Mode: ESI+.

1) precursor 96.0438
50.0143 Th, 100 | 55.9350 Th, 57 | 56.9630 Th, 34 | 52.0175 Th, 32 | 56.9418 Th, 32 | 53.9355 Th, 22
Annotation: Ion formula probably C5H6NO+. Much of the strong signal is not assigned to this ion. It comes off at 25 s.

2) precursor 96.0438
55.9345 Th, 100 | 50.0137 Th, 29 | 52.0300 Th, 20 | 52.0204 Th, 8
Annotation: Composition C5H6NO+; not identified further. This scan alone may not settle the call. Much of the strong signal is not assigned to this ion. It comes off at 25 s.

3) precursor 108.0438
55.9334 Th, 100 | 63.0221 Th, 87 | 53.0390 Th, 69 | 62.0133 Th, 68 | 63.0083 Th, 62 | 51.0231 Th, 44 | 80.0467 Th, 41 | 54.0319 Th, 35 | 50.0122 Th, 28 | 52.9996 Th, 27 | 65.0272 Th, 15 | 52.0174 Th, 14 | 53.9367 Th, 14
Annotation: Ion formula probably C6H6NO+. It comes off at 27 s.

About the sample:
Source: Antarctic bacteria
Mass spectrometer: Agilent QTOF
Preparation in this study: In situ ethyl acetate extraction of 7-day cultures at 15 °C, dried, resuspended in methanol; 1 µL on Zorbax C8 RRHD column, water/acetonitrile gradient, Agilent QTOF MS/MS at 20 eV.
Medium: M2
Treatment: sodium nitroprusside (SNP)
Study: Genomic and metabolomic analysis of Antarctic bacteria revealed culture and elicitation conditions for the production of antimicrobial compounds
